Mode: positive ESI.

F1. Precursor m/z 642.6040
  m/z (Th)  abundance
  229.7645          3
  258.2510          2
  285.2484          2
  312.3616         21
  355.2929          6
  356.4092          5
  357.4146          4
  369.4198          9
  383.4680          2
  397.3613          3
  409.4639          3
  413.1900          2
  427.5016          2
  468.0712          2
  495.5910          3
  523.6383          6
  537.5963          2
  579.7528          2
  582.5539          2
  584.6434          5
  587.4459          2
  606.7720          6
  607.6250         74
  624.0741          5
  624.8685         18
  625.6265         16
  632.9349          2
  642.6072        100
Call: Best ion formula, uncertain: C39H80NO5+. tR 1522 s.

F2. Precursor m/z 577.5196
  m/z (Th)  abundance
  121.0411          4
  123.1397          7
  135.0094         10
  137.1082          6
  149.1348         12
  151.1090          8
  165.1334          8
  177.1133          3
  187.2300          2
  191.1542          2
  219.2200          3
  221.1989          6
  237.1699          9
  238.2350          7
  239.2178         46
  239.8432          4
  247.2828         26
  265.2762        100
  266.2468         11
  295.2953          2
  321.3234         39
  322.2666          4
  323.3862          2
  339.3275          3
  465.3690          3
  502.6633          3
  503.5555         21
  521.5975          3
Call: Best ion formula, uncertain: C37H69O4+. Some main peaks are unassigned, so the spectrum may be mixed. tR 1524 s.

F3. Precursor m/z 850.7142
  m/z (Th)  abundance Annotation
  551.4670         28 C34H63O5+
  553.4869         18 C34H65O5+
  575.5662        100
  576.5308          6
  577.4970         13
  579.4822         27 C32H67O8+
  815.6612          3
  832.9507          5
  833.6966         10
Call: Best ion formula, uncertain: C51H96NO8+. A better scan would help confirm this. Confidence 0.88. tR 1525 s.

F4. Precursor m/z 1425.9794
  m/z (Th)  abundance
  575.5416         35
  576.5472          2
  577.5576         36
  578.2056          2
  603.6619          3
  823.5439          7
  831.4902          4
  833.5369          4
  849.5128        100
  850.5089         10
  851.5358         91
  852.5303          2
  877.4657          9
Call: Best ion formula, uncertain: C77H144NaO17P2+. A better scan would help confirm this. Some main peaks are unassigned, so the spectrum may be mixed. tR 1529 s.

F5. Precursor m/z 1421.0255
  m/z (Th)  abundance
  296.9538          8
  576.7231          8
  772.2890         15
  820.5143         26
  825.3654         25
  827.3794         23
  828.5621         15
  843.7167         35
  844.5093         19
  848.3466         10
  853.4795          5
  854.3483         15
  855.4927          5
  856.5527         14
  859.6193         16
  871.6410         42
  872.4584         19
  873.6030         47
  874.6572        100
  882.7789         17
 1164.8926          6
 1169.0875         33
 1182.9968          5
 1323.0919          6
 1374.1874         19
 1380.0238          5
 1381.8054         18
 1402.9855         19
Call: Best ion formula, uncertain: C77H148NO17P2+. This ion alone may not settle the call. Some main peaks are unassigned, so the spectrum may be mixed. tR 1535 s.

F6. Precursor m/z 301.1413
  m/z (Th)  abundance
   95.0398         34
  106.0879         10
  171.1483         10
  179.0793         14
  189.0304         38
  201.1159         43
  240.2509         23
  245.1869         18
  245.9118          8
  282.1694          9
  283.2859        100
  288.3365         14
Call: Best ion formula, uncertain: C16H22NaO4+. A better scan would help confirm this. tR 1543 s.

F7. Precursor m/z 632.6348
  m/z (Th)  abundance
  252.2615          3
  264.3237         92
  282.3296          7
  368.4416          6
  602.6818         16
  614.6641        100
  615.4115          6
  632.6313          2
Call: Composition C42H82NO2+; not identified further. A better scan would help confirm this. Some main peaks are unassigned, so the spectrum may be mixed. tR 1544 s.

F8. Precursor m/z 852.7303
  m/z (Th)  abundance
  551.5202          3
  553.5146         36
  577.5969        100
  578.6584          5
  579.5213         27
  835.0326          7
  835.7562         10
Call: Composition C51H98NO8+; not identified further. A better scan would help confirm this. tR 1556 s.

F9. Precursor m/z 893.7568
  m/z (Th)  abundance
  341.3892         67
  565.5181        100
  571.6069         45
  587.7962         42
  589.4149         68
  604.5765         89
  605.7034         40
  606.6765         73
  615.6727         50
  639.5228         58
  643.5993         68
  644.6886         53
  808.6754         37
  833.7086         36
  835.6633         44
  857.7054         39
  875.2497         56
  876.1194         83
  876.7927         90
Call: Composition C53H101N2O8+; not identified further. This ion alone may not settle the call. tR 1556 s.

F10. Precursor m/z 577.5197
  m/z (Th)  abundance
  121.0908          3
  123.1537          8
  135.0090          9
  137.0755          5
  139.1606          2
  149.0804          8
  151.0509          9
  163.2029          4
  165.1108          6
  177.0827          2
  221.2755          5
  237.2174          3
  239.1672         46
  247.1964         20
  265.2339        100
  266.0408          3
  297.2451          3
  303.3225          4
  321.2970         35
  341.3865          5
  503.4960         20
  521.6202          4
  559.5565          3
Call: Composition C37H69O4+; not identified further. A better scan would help confirm this. Some main peaks are unassigned, so the spectrum may be mixed. tR 1565 s.

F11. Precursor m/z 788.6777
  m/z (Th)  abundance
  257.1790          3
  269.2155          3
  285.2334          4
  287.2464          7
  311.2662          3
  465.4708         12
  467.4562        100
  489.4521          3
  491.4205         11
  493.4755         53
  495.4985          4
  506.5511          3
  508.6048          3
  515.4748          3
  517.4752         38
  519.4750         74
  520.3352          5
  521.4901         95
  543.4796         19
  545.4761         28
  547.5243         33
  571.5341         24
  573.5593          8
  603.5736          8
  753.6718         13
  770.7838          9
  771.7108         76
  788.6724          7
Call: Composition C49H90NO6+; not identified further. A better scan would help confirm this. tR 1568 s.

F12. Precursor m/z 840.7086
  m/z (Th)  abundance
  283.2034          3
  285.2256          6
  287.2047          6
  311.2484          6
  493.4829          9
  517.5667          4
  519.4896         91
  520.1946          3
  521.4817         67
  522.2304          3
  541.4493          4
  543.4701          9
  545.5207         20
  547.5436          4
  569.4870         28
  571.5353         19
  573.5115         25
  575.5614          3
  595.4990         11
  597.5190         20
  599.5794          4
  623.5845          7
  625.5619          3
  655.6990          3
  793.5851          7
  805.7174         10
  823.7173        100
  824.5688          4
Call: Best ion formula, uncertain: C53H94NO6+. tR 1579 s.

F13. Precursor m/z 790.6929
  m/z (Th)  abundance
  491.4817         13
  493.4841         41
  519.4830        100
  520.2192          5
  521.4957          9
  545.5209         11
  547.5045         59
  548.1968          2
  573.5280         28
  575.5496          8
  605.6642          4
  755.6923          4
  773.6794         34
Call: Composition C49H92NO6+; not identified further. A better scan would help confirm this. tR 1580 s.

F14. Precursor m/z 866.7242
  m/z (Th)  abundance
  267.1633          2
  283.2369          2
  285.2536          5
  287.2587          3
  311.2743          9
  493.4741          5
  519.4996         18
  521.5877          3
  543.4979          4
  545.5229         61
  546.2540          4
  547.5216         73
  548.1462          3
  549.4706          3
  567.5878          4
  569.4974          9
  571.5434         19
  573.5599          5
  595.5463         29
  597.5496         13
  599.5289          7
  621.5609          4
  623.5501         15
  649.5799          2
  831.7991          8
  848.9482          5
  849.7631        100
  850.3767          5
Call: Best ion formula, uncertain: C55H96NO6+. tR 1582 s.

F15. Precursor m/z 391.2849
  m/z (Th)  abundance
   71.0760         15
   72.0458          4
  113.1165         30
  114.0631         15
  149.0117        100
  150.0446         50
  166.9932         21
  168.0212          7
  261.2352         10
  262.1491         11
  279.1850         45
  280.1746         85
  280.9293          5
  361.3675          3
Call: Best ion formula, uncertain: C24H39O4+. A better scan would help confirm this. Some main peaks are unassigned, so the spectrum may be mixed. tR 1585 s.

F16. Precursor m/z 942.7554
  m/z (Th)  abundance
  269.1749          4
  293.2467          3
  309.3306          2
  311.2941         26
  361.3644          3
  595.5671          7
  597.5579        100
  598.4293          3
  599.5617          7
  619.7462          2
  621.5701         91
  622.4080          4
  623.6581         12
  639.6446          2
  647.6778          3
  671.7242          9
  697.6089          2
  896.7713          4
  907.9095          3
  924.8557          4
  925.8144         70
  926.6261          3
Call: Best ion formula, uncertain: C61H100NO6+. tR 1587 s.

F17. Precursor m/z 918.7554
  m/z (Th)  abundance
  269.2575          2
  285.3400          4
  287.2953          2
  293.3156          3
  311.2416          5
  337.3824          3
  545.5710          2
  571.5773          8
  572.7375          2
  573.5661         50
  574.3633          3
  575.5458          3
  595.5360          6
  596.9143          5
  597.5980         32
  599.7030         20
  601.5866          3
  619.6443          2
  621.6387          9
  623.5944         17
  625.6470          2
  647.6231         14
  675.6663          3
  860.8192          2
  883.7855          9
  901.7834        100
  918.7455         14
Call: Best ion formula, uncertain: C59H100NO6+. tR 1595 s.

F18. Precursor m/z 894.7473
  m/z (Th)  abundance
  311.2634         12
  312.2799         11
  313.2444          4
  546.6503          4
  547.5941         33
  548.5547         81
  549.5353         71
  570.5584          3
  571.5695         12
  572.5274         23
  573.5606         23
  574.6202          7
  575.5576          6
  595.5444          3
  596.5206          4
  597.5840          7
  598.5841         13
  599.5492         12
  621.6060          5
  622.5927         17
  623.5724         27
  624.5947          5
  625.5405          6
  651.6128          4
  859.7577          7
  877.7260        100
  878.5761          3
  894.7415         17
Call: Composition C57H98NO6+; not identified further. The selected precursor is its M+2 isotope peak. tR 1596 s.

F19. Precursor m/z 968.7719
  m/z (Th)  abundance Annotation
  267.1445          2
  287.2466          3
  311.3359          8
  313.2559          2
  337.3503          7
  339.3322          4
  361.2863          5
  363.3917          2
  365.2802          2
  385.4093          3
  595.5984          2
  619.5939          2
  621.5538         44
  623.5258        100 C38H71O6+
  624.3476          2
  625.6752          5
  645.5830          5 C42H77O4+
  647.5629         59 C41H75O5+
  649.6116         19
  665.6758          3
  669.6185          3
  671.6769          5
  673.7130          5
  697.6252          6
  699.7189          2
  933.7969          4
  951.8094         63
  952.7716          2
Call: Best ion formula, uncertain: C63H102NO6+. Confidence 0.87. tR 1598 s.

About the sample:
Organism: Homo sapiens
Acquired on: LTQ Orbitrap Velos
Study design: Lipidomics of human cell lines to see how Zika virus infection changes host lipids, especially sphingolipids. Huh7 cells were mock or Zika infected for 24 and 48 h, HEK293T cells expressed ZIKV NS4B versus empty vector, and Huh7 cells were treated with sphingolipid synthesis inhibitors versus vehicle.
Material: cultured cells (lipid extract)
Method: positive ion mode lipidomics, LC-MS/MS
Dose: 5 uM
Strain: Huh7 cell line
Time: 72 h
Data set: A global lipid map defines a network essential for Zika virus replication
